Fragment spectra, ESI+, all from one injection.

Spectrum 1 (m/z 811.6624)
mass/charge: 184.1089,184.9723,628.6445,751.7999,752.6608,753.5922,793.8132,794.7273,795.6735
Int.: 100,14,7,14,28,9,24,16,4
ann: C6H19NO3P+,-,-,-,-,-,-,-,-
Annotation?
Lipid SM 42:3;O2 (C47H91N2O6P, [M+H]+); chains and positions are not fixed. A better scan would help confirm this. (p = 0.90). RT = 1313 s

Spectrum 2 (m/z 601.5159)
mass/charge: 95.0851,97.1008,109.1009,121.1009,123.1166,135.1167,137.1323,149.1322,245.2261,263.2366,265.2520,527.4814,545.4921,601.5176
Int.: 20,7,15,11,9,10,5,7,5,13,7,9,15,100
ann: C7H11+,C7H13+,C8H13+,C9H13+,C9H15+,C10H15+,C10H17+,C11H17+,C18H29+,C18H31O+,C18H33O+,C36H63O2+,C36H65O3+,precursor
What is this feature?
Ion formula probably C39H69O4+. (p = 0.85). RT = 1337 s

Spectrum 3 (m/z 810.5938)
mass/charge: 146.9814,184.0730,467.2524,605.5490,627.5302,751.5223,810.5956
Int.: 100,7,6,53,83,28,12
ann: C2H5NaO4P+,-,C23H41NaO6P+,C39H73O4+,C39H72NaO4+,C41H77NaO8P+,precursor
Annotation?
The ion is C44H86NNaO8P+. A better scan would help confirm this. (p = 0.93). RT = 1310 s

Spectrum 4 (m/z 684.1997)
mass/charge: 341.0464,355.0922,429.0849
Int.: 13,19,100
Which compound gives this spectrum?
Reads as siloxane background ion. A better scan would help confirm this. (p = 0.93). RT = 1293 s

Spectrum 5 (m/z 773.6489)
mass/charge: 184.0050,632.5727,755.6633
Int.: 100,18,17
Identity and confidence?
Ion formula probably C44H90N2O6P+. A better scan would help confirm this. RT = 1335 s

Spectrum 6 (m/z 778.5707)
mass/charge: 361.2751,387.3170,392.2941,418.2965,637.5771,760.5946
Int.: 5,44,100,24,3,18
ann: -,-,C27H38NO+,-,-,-
Annotation?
Ion formula probably C45H81NO7P+. A better scan would help confirm this. (p = 0.78). RT = 1301 s

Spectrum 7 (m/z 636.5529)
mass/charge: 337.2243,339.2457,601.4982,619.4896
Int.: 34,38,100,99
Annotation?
Ion formula probably C39H74NO5+. A better scan would help confirm this. Much of the strong signal is not assigned to this ion. RT = 1336 s

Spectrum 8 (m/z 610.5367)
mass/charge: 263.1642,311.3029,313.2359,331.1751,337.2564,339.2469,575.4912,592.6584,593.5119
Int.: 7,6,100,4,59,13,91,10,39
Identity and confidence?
Ion formula probably C37H72NO5+. RT = 1334 s

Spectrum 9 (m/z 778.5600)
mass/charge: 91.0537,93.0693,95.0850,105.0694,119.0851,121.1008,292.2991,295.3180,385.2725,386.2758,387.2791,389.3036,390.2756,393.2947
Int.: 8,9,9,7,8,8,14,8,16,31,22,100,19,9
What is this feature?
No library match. No confident formula. Fragments with one fitting formula: 121.1008 C9H13+, 119.0851 C9H11+, 105.0694 C8H9+, 95.0850 C7H11+, 93.0693 C7H9+, 91.0537 C7H7+. RT = 1279 s

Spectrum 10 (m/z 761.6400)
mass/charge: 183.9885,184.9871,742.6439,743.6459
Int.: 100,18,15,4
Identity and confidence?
Ion formula probably C43H88N2O6P+. What was isolated is the M+2 isotope of that ion. RT = 1317 s

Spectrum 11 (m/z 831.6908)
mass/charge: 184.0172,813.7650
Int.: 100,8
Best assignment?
Ion formula probably C47H96N2O7P+. A better scan would help confirm this. RT = 1340 s

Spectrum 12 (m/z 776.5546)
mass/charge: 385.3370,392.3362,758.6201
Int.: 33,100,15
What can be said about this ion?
The ion is C45H79NO7P+. A better scan would help confirm this. RT = 1274 s

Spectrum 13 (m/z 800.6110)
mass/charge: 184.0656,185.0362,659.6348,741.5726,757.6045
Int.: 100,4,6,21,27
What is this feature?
Ion formula probably C45H87NO8P+. A better scan would help confirm this. RT = 1296 s

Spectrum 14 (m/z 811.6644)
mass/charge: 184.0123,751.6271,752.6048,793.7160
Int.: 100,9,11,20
ann: -,-,C45H85O6P+•,-
Identity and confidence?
C47H92N2O6P+; most likely C47H91N2O6P as [M+H]+. No structure assigned. Likely class: Sphingolipids. A better scan would help confirm this. (p = 0.79). RT = 1339 s

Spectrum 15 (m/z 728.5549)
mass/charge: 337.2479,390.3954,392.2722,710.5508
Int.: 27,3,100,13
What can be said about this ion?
Ion formula probably C41H79NO7P+. A better scan would help confirm this. RT = 1312 s

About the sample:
Organism: Homo sapiens
Mass spectrometer: LTQ Velos ETD
Preparation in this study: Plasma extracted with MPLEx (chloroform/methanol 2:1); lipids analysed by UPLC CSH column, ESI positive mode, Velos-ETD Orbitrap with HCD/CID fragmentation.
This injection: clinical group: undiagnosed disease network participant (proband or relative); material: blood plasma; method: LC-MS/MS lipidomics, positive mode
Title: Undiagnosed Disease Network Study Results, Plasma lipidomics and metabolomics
